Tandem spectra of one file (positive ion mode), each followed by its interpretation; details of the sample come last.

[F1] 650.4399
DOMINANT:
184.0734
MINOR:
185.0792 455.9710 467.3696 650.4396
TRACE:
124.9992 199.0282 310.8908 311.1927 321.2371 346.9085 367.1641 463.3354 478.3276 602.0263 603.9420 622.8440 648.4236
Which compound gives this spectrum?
Probably PC 25:1;O, C33H64NO9P, as [M+H]+. Confidence 0.72. RT 487 s.
Peaks: 124.9992 = C2H6O4P+ | 467.3696 = C28H51O5+ | 650.4396 = C33H65NO9P+ precursor

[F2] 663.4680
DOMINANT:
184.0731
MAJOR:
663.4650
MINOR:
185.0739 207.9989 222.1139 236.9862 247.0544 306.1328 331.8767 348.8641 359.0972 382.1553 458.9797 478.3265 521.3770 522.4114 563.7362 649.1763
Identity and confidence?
Tentatively the lipid PC 26:2 (C34H64NO8P, [M+NH4]+). Confidence 0.56. RT 492 s.
Peaks: 207.9989 = C5H7NO6P+ | 478.3265 = C24H49NO6P+ | 522.4114 = C31H56NO5+ | 663.4650 = C34H68N2O8P+ precursor

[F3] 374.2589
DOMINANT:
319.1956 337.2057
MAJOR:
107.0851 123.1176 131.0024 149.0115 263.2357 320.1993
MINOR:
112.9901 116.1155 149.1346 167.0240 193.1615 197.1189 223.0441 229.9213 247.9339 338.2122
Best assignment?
Small ions: 123.1176 C9H15+, 107.0851 C8H11+. No formula scored well. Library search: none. RT 505 s.

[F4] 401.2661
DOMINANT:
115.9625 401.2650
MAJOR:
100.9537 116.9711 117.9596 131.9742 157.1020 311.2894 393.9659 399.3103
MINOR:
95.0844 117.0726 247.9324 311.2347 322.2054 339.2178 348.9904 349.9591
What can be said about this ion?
Small ions: 157.1020 C12H13+. No formula scored well. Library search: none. RT 507 s.

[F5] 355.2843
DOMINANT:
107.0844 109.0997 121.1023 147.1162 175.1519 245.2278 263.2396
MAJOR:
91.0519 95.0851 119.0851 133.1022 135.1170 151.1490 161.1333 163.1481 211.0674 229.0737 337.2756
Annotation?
C21H39O4+; most likely C21H38O4 as [M+H]+. No structure assigned. RT 511 s.

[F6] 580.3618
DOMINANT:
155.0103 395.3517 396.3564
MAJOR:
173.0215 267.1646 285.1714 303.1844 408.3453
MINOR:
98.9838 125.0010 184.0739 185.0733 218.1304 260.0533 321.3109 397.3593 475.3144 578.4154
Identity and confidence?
Probably LPS 22:1, C28H54NO9P, as [M+H]+. Confidence 0.76. RT 518 s.
Peaks: 98.9838 = H4O4P+ | 155.0103 = C3H8O5P+ | 395.3517 = C25H47O3+ | 408.3453 = C25H46NO3+ | 475.3144 = C25H48O6P+

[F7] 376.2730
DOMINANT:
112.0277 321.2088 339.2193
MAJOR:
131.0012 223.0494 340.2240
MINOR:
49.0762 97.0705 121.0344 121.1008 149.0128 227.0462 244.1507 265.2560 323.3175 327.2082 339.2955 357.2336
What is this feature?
Small ions: 121.1008 C9H13+. No formula scored well. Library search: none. RT 545 s.

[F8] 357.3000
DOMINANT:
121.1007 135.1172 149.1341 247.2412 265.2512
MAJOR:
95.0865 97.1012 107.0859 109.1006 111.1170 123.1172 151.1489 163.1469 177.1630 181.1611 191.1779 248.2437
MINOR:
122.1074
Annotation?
C21H41O4+; most likely C21H40O4 as [M+H]+. No structure assigned. Class: Glycerolipids. Confidence 0.94. RT 545 s.
Peaks: 95.0865 = C7H11+ | 97.1012 = C7H13+ | 107.0859 = C8H11+ | 109.1006 = C8H13+ | 111.1170 = C8H15+ | 121.1007 = C9H13+ | 123.1172 = C9H15+ | 135.1172 = C10H15+ | 151.1489 = C11H19+ | 163.1469 = C12H19+ | 177.1630 = C13H21+ | 191.1779 = C14H23+ | 247.2412 = C18H31+ | 265.2512 = C18H33O+ (loss of C3H8O3)

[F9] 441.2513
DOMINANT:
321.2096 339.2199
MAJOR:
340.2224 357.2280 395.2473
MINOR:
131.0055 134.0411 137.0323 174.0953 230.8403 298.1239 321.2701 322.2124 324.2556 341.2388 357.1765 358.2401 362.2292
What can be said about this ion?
Mass differences fit CH2O2 to 395.2473. No formula scored well. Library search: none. RT 549 s.

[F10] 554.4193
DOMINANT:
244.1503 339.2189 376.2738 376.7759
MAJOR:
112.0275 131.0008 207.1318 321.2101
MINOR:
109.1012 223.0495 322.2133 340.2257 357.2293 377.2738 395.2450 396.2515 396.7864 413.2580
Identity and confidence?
Small ions: 109.1012 C8H13+. No formula scored well. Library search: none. RT 550 s.

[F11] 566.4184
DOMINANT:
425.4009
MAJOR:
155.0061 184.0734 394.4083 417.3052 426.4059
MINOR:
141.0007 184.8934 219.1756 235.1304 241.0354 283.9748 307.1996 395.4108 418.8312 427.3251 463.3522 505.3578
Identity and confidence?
Ion formula probably C29H61NO7P+. RT 611 s.

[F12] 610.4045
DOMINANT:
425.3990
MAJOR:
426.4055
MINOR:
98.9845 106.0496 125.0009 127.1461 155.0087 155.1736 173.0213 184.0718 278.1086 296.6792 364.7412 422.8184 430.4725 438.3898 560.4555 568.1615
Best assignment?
Probably LPS 24:0, C30H60NO9P, as [M+H]+. Confidence 0.78. RT 624 s.
Peaks: 98.9845 = H4O4P+ | 106.0496 = C3H8NO3+ | 155.0087 = C3H8O5P+ | 173.0213 = C3H10O6P+ | 425.3990 = C27H53O3+ | 438.3898 = C27H52NO3+

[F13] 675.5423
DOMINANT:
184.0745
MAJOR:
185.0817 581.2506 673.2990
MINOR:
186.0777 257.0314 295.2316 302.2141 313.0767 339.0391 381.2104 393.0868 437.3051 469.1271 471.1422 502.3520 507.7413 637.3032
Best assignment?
Probably SM 32:1;O2, C37H75N2O6P, as [M+H]+. RT 632 s.

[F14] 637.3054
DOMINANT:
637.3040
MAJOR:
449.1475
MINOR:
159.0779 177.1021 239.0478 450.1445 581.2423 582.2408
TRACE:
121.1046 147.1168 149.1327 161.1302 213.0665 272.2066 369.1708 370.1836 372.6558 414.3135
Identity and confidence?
Mass differences fit C4H8 to 581.2423. Small ions: 149.1327 C11H17+, 147.1168 C11H15+. No formula scored well. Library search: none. RT 672 s.

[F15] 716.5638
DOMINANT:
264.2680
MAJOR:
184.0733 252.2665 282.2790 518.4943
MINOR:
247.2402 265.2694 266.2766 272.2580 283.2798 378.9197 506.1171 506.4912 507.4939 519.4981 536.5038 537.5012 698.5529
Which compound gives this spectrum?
Mass differences fit C6H12O6 to 536.5038. Ranked ion formulas (unconfirmed): C40H78NO9+ 0.80; C47H74NO4+ 0.09. Top candidate: [M+H]+ of C40H77NO9. Assuming C40H78NO9+: main product ions: 698.5529 C40H76NO8+, 537.5012 C38H65O+, 536.5038 C34H66NO3+, 518.4943 C34H64NO2+, 507.4939 C37H63+, 506.4912 C33H64NO2+, 282.2790 C18H36NO+, 272.2580 C16H34NO2+, 264.2680 C18H34N+, 252.2665 C17H34N+, 247.2402 C18H31+. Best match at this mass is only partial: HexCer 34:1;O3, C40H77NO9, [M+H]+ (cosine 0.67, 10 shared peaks). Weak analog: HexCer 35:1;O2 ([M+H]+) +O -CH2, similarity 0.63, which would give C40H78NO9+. RT 695 s.

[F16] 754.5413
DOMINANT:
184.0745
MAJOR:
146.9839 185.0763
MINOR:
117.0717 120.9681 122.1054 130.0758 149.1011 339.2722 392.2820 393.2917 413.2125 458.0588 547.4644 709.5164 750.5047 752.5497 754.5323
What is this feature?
Ion formula probably C42H77NO8P+. Class: Glycerophospholipids. Confidence 0.50. RT 704 s.
Peaks: 120.9681 = C2H2O4P+ | 146.9839 = C4H4O4P+ | 709.5164 = C41H74O7P+ (loss of CH3NO) | 754.5323 = C42H77NO8P+ precursor

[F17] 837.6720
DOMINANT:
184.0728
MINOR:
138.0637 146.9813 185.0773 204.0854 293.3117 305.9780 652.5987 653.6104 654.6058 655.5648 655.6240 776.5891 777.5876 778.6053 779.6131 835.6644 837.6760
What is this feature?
Ion formula probably C47H95N2NaO6P+. This ion alone may not settle the call. Confidence 0.66. RT 708 s.
Peaks: 146.9813 = C2H5NaO4P+ | 778.6053 = C44H86NNaO6P+ (loss of C3H9N) | 837.6760 = C47H95N2NaO6P+ precursor

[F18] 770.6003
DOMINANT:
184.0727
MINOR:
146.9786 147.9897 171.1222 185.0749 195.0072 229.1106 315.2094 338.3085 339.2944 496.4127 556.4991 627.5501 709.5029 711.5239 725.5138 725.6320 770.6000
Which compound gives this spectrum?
Tentatively the lipid PC O-36:3 (C44H84NO7P, [M+H]+). Confidence 0.61. RT 708 s.
Peaks: 496.4127 = C26H59NO5P+ | 770.6000 = C44H85NO7P+ precursor

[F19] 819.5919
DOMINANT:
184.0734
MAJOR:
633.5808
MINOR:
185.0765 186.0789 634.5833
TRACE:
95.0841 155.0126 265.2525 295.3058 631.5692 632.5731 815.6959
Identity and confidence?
Probably PS 38:1, C44H84NO10P, as [M+H]+. What was isolated is the M+1 isotope of that ion. Confidence 0.75. RT 724 s.

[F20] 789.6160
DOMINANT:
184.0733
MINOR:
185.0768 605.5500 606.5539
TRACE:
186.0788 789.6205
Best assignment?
Tentatively the lipid PC 36:1 (C44H86NO8P, [M+H]+). What was isolated is the M+1 isotope of that ion. Confidence 0.63. RT 761 s.

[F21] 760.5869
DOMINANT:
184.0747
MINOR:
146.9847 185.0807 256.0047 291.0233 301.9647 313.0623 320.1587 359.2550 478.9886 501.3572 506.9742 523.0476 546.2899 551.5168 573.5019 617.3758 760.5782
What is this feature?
Probably PC 34:1, C42H82NO8P, as [M+H]+. Confidence 0.76. RT 818 s.
Peaks: 146.9847 = C4H4O4P+ | 320.1587 = C14H27NO5P+ | 359.2550 = C23H35O3+ | 551.5168 = C39H67O+ | 573.5019 = C34H70O4P+

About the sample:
Source: Homo sapiens
Acquired on: maXis
Run details: method: organic extract, maXis; material: gastrointestinal mucosal biopsy or stool
Dataset: Human dataset
Tags: Human, Gastrointestinal tract
Repository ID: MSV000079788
